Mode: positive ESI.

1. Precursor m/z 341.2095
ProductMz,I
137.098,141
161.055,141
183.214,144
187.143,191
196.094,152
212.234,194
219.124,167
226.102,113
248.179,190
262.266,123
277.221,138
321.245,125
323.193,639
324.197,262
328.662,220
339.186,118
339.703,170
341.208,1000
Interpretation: Best ion formula, uncertain: C20H30NaO3+. A better scan would help confirm this. Some main peaks are unassigned, so the spectrum may be mixed. Elutes at 5.9 min.

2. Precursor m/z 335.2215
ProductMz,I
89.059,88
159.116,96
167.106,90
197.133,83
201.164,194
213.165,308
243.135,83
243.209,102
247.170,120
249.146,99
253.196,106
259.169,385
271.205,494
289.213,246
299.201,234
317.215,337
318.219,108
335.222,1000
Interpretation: Ion C20H31O4+, likely [M+H]+ of C20H30O4; structure open. (p = 0.84). Elutes at 5.6 min.
Candidates for C20H30O4 [M+H]+, with the chance of each: 0.06 Agathic acid, C=C1CCC2C(C)(C(=O)O)CCCC2(C)C1CCC(C)=CC(=O)O | 0.06 9,13-Epidioxy-8(14)-abieten-18-oic acid, CC(C)C12C=C3CCC4C(C)(C(=O)O)CCCC4(C)C3(CC1)OO2 | 0.04 CC(C)C1(O)C=C2C(=O)CC3C(C)(C(=O)O)CCCC3(C)C2CC1 | 0.03 C=CC1(C)CC(O)C2(CCC3C(C)(C(=O)O)CCCC3(C)C2=O)C1 | 0.81 something else
Peak formulas, by exact mass: 335.222: precursor | 299.201: C20H27O2+ loss of 2 H2O | 289.213: C19H29O2+ loss of CH2O2 | 271.205: C19H27O+ loss of CH2O2 + H2O | 259.169: C17H23O2+ loss of C3H8O2 | 253.196: C19H25+ loss of CH6O4 | 249.146: C15H21O3+ loss of C5H10O | 247.170: C16H23O2+ loss of C4H8O2 | 243.209: C18H27+ loss of C2H4O4 | 213.165: C16H21+ | 201.164: C15H21+ | 167.106: C10H15O2+ | 159.116: C12H15+

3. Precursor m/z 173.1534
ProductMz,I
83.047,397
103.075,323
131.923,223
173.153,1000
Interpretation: Ion C10H21O2+, likely [M+H]+ of C10H20O2; structure open. (p = 0.80). Elutes at 5.6 min.
Candidates for C10H20O2 [M+H]+, with the chance of each: 0.30 2-Methylbutyl isovalerate, CCC(C)COC(=O)CC(C)C | 0.06 Isoamyl isovalerate, CC(C)CCOC(=O)CC(C)C | 0.06 Pentyl 3-methylbutanoate, CCCCCOC(=O)CC(C)C | 0.05 3-Methylbutyl 2-methylbutanoate, CCC(C)C(=O)OCCC(C)C | 0.53 something else
Peak formulas, by exact mass: 173.153: precursor | 103.075: C5H11O2+ loss of C5H10 | 83.047: C5H7O+ loss of C5H14O

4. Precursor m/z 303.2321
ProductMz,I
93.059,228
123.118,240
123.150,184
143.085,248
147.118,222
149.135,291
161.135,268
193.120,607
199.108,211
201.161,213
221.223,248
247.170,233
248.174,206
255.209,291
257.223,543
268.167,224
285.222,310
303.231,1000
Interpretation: Ion formula C20H31O2+; adduct and structure open. Elutes at 5.6 min.

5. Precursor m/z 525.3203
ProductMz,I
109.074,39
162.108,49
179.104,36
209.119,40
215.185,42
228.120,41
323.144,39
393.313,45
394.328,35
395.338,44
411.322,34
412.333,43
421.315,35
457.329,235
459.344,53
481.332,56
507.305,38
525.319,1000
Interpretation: Best ion formula, uncertain: C30H46NaO6+. This ion alone may not settle the call. (p = 0.83). Elutes at 5.5 min.
Peak formulas, by exact mass: 525.319: precursor | 507.305: C30H44NaO5+ loss of H2O | 481.332: C29H46NaO4+ loss of CO2 | 323.144: C15H24NaO6+ | 209.119: C12H17O3+ | 179.104: C9H16NaO2+

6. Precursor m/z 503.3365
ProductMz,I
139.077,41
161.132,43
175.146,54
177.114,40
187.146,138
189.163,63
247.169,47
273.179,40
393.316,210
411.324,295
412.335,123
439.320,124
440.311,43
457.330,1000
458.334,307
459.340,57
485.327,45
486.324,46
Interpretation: Ion C30H47O6+, likely [M+H]+ of C30H46O6; structure open. (p = 0.85). Elutes at 5.5 min.
Candidates for C30H46O6 [M+H]+, with the chance of each: 0.14 CC1(C)CCC2(C(=O)O)CCC3(C)C(=CCC4C(C)(CC(=O)O)C(C(C)(C)C(=O)O)CCC43C)C2C1 | 0.08 Medicagenic acid, CC1(C)CCC2(C(=O)O)CCC3(C)C(=CCC4C5(C)CC(O)C(O)C(C)(C(=O)O)C5CCC43C)C2C1 | 0.04 C=C(C)C1CCC2(C(=O)O)CCC3(C)C(CCC4C(C)(CC(=O)O)C(C(C)(C)C(=O)O)CCC43C)C12 | 0.74 something else
Peak formulas, by exact mass: 485.327: C30H45O5+ loss of H2O | 457.330: C29H45O4+ loss of CH2O2 | 439.320: C29H43O3+ loss of CH2O2 + H2O | 411.324: C28H43O2+ loss of C2H4O4 | 393.316: C28H41O+ | 247.169: C16H23O2+ | 189.163: C14H21+ | 187.146: C14H19+ | 161.132: C12H17+ | 139.077: C8H11O2+

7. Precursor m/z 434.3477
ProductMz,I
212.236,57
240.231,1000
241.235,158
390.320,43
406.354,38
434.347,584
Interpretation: Ion C23H48NO6+, likely [M+H]+ of C23H47NO6; structure open. (p = 0.84). Elutes at 6.0 min.
Candidates for C23H47NO6 [M+H]+, with the chance of each: 0.23 CCCCCCCCCCCCN(C=O)CCOCCOCCOCCOCCO (in silico) | 0.77 something else
Peak formulas, by exact mass: 434.347: precursor | 390.320: C21H44NO5+ loss of C2H4O | 240.231: C15H30NO+ | 212.236: C14H30N+

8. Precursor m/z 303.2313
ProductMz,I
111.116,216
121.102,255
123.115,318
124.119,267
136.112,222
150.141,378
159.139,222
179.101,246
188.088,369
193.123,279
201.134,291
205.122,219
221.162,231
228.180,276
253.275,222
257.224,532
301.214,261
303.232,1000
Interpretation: Ion formula C20H31O2+; adduct and structure open. Elutes at 5.5 min.

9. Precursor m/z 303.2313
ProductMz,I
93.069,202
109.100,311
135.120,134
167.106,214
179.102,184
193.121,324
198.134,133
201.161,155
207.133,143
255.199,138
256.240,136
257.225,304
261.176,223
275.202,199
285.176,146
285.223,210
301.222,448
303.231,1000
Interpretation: Ion formula C20H31O2+; adduct and structure open. Elutes at 5.6 min.

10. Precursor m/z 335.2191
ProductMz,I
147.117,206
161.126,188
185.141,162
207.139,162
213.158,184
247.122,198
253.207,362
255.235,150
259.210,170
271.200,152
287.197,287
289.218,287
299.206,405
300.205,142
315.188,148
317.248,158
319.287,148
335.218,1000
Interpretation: Ion formula C20H31O4+; adduct and structure open. A better scan would help confirm this. Some main peaks are unassigned, so the spectrum may be mixed. Elutes at 5.7 min.

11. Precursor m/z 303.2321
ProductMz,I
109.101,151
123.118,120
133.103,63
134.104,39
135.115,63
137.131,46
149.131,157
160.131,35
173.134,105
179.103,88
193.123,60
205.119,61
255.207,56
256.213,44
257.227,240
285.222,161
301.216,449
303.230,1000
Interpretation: Ion formula C20H31O2+; adduct and structure open. (p = 1.00). Elutes at 5.9 min.
Peak formulas, by exact mass: 303.230: precursor | 285.222: C20H29O+ loss of H2O | 257.227: C19H29+ loss of CH2O2 | 193.123: C12H17O2+ | 173.134: C13H17+ | 149.131: C11H17+ | 137.131: C10H17+ | 135.115: C10H15+ | 123.118: C9H15+ | 109.101: C8H13+

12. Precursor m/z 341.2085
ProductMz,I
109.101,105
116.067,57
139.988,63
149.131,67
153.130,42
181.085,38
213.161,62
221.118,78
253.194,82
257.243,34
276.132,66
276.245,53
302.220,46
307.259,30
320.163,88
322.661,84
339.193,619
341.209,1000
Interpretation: Ion formula C20H30NaO3+; adduct and structure open. This ion alone may not settle the call. Elutes at 5.8 min.

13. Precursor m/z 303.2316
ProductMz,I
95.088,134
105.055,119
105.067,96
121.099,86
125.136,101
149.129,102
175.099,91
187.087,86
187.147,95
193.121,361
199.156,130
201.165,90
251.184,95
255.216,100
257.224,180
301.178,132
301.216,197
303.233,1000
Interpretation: Best ion formula, uncertain: C20H31O2+. Elutes at 5.8 min.

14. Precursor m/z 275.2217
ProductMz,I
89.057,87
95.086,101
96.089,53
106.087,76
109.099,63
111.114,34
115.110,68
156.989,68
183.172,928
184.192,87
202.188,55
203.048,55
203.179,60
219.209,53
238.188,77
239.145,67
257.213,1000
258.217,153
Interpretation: Likely the lipid MG 12:0 (C15H30O4, [M+H]+). A better scan would help confirm this. (p = 0.74). Elutes at 5.9 min.
Peak formulas, by exact mass: 257.213: C15H29O3+ loss of H2O | 203.179: C15H23+ loss of H8O4 | 115.110: C7H15O+ | 95.086: C7H11+

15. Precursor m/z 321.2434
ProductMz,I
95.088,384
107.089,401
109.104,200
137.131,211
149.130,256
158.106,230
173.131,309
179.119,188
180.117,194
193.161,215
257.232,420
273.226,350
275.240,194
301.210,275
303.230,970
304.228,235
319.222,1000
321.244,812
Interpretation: Best ion formula, uncertain: C20H33O3+. Some main peaks are unassigned, so the spectrum may be mixed. Elutes at 5.9 min.

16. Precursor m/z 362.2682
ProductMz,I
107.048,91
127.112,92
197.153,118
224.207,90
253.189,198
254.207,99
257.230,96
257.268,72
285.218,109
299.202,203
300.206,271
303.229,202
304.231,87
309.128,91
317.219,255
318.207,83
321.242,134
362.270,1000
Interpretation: Best ion formula, uncertain: C22H36NO3+. (p = 0.87). Elutes at 5.6 min.
Candidates for C22H32O3 [M+NH4]+, with the chance of each: 0.10 Stenbolone acetate, CC(=O)OC1CCC2C3CCC4CC(=O)C(C)=CC4(C)C3CCC12C | 0.07 Metenolone acetate, CC(=O)OC1CCC2C3CCC4CC(=O)C=C(C)C4(C)C3CCC12C | 0.83 something else
Peak formulas, by exact mass: 362.270: precursor | 321.242: C20H33O3+ loss of C2H3N | 318.207: C19H28NO3+ loss of C3H8 | 303.229: C20H31O2+ loss of C2H5NO | 299.202: C20H27O2+ loss of C2H9NO | 285.218: C20H29O+ loss of C2H7NO2 | 197.153: C12H21O2+ | 127.112: C8H15O+ | 107.048: C7H7O+

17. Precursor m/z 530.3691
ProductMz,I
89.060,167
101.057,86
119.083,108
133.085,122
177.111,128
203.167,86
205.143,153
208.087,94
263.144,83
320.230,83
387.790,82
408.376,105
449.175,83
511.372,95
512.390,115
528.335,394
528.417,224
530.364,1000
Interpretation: Small ions: 89.060 C4H9O2+. Possible markers: 89.060 (polyethylene glycol unit). Elutes at 5.9 min.

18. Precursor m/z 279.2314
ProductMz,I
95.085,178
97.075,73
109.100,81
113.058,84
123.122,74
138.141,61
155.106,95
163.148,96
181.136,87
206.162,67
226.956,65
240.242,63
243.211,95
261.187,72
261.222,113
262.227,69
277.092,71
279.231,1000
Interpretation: Ion C18H31O2+, likely [M+H]+ of C18H30O2; structure open. Elutes at 6.0 min.

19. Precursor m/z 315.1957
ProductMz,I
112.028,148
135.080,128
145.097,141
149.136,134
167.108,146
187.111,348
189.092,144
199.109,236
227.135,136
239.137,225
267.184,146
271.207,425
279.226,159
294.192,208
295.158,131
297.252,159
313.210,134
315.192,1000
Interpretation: Ion C20H27O3+, likely [M+H]+ of C20H26O3; structure open. Some main peaks are unassigned, so the spectrum may be mixed. Elutes at 5.7 min.

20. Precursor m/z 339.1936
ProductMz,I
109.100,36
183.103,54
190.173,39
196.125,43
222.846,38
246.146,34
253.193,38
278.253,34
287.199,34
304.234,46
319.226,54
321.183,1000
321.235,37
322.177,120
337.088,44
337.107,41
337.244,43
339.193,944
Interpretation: Ion C20H28NaO3+, likely [M+Na]+ of C20H28O3; structure open. A better scan would help confirm this. (p = 0.82). Elutes at 5.6 min.
Candidates for C20H28O3 [M+Na]+, with the chance of each: 0.16 CC(C)(O)c1ccc2c(c1)CCC1C(C)(C(=O)O)CCCC21C | 0.08 CC(C)c1ccc2c(c1)C(O)CC1C(C)(C(=O)O)CCCC21C | 0.76 something else
Peak formulas, by exact mass: 339.193: precursor | 321.183: C20H26NaO2+ loss of H2O | 183.103: C10H15O3+

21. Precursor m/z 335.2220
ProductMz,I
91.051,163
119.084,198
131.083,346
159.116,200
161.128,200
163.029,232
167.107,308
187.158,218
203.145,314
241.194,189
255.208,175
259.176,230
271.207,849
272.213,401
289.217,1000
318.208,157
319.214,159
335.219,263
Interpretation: Ion C20H31O4+, likely [M+H]+ of C20H30O4; structure open. (p = 0.81). Elutes at 5.6 min.
Peak formulas, by exact mass: 335.219: precursor | 289.217: C19H29O2+ loss of CH2O2 | 271.207: C19H27O+ loss of CH2O2 + H2O | 255.208: C19H27+ loss of CH4O4 | 241.194: C18H25+ loss of C2H6O4 | 203.145: C14H19O+ | 167.107: C10H15O2+ | 159.116: C12H15+ | 119.084: C9H11+

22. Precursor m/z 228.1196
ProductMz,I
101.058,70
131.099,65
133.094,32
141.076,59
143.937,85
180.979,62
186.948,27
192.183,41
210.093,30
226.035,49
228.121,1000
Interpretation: Ion formula C9H19NNaO4+; adduct and structure open. This ion alone may not settle the call. Elutes at 5.5 min.

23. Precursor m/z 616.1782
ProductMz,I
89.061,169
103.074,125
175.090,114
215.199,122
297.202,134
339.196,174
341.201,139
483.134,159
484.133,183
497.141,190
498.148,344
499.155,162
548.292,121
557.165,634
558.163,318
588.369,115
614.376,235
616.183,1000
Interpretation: Mass differences fit C5H8O4 to 484.133. Small ions: 89.061 C4H9O2+. Possible markers: 89.061 (polyethylene glycol unit). Elutes at 5.8 min.

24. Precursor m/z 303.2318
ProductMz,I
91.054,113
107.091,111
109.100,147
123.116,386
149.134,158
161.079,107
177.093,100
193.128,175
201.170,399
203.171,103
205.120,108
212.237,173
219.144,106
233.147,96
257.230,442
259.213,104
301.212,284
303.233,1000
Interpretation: Best ion formula, uncertain: C20H31O2+. Elutes at 5.7 min.

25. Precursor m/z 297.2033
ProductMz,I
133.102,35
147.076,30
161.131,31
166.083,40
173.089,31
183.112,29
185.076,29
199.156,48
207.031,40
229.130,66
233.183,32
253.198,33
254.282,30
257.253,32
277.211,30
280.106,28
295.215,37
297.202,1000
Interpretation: Ion formula C15H30NaO4+; adduct and structure open. This ion alone may not settle the call. Elutes at 5.7 min.

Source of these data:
Sample origin: Homo sapiens
MS platform: maXis
Preparation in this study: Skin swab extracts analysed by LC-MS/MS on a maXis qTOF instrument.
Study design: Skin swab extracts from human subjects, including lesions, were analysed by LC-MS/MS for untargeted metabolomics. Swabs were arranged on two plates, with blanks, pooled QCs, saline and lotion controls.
Sample metadata: material: skin swab extract
Project: skin swabs
